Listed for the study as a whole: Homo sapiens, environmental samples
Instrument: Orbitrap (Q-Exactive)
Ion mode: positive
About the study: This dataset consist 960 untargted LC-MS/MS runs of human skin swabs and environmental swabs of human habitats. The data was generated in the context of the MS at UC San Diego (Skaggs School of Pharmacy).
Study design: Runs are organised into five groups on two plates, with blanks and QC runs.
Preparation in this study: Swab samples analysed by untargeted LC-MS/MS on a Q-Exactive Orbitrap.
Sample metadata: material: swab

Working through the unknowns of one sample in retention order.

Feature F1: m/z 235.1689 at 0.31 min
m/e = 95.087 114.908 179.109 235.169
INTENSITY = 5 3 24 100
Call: Ion C15H23O2+, likely [M+H]+ of C15H22O2; structure open.

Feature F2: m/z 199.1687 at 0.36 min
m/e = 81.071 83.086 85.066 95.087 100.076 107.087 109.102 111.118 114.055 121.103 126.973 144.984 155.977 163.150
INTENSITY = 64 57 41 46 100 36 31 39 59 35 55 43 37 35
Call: Composition C12H23O2+; not identified further.

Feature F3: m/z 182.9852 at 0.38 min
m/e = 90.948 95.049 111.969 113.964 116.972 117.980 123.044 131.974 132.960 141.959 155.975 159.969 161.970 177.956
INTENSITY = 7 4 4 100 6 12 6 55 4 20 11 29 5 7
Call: Likely inorganic or metal-containing ion. (p = 0.80)

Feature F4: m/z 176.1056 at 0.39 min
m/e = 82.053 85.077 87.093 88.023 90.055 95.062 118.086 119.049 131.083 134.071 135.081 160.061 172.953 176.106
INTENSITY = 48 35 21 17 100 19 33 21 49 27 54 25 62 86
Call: Low-mass fragments fit 135.081 C9H11O+, 134.071 C7H8N3+.

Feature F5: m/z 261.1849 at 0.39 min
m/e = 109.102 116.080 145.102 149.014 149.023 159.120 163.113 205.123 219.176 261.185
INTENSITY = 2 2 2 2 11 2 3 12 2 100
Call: Tentative composition C17H25O2+. This scan alone may not settle the call.

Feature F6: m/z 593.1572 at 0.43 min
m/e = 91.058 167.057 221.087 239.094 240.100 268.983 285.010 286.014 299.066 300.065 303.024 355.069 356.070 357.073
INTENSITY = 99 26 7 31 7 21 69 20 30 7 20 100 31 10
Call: Likely siloxane background ion. (p = 0.95)

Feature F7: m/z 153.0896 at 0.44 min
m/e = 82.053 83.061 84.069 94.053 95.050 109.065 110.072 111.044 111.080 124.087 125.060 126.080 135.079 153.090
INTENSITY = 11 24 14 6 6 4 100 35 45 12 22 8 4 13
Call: Losses from the precursor: C2H4 to 125.060, C2H2O to 111.080. Low-mass fragments fit 125.060 C7H9O2+, 124.087 C6H10N3+, 111.044 C6H7O2+, 110.072 C5H8N3+, 95.050 C6H7O+, 83.061 C4H7N2+. Often a marker: 110.072 (histidine immonium); isomers are possible.

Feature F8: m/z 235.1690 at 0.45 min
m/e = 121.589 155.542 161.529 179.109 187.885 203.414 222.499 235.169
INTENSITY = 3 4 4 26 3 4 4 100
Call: Composition C15H23O2+; not identified further. This scan alone may not settle the call.

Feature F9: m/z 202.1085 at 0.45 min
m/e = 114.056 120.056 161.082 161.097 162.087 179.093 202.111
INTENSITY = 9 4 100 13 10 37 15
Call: Composition C10H12N5+; not identified further. This scan alone may not settle the call. (p = 0.97).
Peak assignments: 120.056: C6H6N3+; 161.082: C8H9N4+; 202.111: precursor

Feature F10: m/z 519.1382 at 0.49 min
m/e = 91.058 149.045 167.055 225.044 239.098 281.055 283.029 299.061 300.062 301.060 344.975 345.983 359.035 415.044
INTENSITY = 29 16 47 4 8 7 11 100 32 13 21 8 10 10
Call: Likely siloxane background ion. (p = 0.95)

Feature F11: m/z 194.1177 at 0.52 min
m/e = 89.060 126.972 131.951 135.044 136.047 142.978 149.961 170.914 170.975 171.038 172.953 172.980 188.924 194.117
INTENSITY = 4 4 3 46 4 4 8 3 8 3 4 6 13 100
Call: Tentative composition C11H16NO2+. (p = 0.88).
Peak assignments: 135.044: C8H7O2+; 194.117: precursor

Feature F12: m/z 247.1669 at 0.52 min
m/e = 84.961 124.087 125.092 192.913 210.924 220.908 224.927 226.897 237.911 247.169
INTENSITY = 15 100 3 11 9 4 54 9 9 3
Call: Tentative composition C12H19N6+. (p = 0.68).
Peak assignments: 124.087: C6H10N3+; 247.169: precursor

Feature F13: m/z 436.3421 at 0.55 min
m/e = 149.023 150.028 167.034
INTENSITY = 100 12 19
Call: Ion C26H46NO4+, likely [M+NH4]+ of C26H42O4; structure open. (p = 0.84).
Candidates for C26H42O4 [M+NH4]+, with the chance of each: Dinonyl phthalate, CCCCCCCCCOC(=O)c1ccccc1C(=O)OCCCCCCCCC: 0.10; dinonan-2-yl benzene-1,3-dicarboxylate, CCCCCCCC(C)OC(=O)c1cccc(C(=O)OC(C)CCCCCCC)c1: 0.03; Di(2,6-dimethyl-4-heptyl) phthalate, CC(C)CC(CC(C)C)OC(=O)c1ccccc1C(=O)OC(CC(C)C)CC(C)C: 0.03; something else: 0.84
Peak assignments: 149.023: C8H5O3+; 167.034: C8H7O4+

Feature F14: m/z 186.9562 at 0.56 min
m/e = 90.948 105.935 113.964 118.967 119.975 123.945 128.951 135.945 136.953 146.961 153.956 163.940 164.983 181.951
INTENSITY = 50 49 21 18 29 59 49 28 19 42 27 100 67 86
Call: Likely inorganic or metal-containing ion. (p = 0.80)

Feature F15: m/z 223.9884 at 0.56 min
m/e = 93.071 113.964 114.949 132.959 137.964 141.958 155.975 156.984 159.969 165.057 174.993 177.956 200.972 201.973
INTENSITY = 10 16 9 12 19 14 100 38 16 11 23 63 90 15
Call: Likely inorganic or metal-containing ion. (p = 0.80)

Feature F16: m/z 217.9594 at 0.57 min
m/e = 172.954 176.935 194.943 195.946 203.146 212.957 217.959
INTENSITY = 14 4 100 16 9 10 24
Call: Likely inorganic or metal-containing ion. (p = 0.80)

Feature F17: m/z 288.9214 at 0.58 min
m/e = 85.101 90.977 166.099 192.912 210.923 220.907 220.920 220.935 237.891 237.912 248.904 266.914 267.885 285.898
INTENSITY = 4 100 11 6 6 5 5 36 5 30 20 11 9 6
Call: Likely inorganic or metal-containing ion. (p = 0.80)

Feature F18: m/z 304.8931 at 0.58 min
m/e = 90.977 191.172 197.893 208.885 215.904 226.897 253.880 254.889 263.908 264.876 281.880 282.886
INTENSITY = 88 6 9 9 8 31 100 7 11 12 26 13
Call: Likely inorganic or metal-containing ion. (p = 0.80)

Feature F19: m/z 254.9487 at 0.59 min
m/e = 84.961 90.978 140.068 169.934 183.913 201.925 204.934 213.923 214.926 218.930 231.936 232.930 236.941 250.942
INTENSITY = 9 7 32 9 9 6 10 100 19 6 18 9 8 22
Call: Likely inorganic or metal-containing ion. (p = 0.80)

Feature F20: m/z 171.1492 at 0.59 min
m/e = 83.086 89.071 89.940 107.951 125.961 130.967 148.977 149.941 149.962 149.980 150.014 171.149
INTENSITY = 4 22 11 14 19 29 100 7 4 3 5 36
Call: Composition C9H19N2O+; not identified further. This scan alone may not settle the call. Much of the strong signal is not assigned to this ion.

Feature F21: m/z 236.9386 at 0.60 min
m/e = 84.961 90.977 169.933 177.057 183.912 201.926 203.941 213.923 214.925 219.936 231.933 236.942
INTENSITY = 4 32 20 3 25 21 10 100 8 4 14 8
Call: Likely inorganic or metal-containing ion. (p = 0.80)

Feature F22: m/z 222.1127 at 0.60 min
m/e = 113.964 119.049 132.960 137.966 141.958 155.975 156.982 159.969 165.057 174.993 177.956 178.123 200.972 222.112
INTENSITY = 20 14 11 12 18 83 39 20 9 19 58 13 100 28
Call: Tentative composition C12H16NO3+. This scan alone may not settle the call. Much of the strong signal is not assigned to this ion.

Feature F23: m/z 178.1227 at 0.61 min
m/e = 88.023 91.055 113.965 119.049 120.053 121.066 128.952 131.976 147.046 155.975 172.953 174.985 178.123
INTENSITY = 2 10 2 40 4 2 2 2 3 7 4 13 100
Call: Tentative composition C11H16NO+. (p = 0.87).
Peak assignments: 91.055: C7H7+; 119.049: C8H7O+; 121.066: C8H9O+; 178.123: precursor

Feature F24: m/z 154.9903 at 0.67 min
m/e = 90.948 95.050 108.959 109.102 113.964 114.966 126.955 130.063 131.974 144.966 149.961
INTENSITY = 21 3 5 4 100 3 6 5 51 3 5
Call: Likely inorganic or metal-containing ion. (p = 0.80)

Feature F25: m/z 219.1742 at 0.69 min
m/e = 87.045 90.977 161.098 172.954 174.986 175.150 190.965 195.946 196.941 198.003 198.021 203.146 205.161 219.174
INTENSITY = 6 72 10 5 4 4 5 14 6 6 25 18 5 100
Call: Tentative composition C15H23O+. This scan alone may not settle the call. Much of the strong signal is not assigned to this ion.

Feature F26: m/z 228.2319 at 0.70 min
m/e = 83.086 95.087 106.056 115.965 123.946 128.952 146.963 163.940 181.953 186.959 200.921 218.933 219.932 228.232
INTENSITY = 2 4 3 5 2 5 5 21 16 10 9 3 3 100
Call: Likely inorganic or metal-containing ion. (p = 0.80)

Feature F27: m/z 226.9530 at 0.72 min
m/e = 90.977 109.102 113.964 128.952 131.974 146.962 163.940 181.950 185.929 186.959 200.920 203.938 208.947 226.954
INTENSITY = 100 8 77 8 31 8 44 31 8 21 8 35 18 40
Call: Likely inorganic or metal-containing ion. (p = 0.80)

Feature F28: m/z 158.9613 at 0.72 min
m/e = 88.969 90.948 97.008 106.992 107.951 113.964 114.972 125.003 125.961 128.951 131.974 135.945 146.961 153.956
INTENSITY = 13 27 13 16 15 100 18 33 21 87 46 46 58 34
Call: Likely inorganic or metal-containing ion. (p = 0.80)

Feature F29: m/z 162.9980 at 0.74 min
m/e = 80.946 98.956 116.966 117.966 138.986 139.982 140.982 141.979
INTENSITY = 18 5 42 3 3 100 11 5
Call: Likely inorganic or metal-containing ion. (p = 0.80)
